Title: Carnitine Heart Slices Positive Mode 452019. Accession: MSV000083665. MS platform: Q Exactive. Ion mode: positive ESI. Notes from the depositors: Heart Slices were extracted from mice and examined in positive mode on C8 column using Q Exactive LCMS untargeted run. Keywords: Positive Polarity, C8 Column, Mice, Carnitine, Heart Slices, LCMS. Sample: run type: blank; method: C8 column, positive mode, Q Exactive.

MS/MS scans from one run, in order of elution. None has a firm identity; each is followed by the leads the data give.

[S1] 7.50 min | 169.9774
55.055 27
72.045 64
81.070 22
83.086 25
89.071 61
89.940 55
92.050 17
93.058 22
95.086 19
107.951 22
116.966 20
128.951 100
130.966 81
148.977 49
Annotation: Reads as inorganic or metal-containing ion.

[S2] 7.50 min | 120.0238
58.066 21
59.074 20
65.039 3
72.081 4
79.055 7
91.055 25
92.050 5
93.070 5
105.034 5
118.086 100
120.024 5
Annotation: No annotation.

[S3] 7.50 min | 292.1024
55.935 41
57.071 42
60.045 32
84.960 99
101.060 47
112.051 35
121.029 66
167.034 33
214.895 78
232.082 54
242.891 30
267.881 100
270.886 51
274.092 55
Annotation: C11H18NO8+; most likely C11H17NO8 as [M+H]+. No structure assigned.
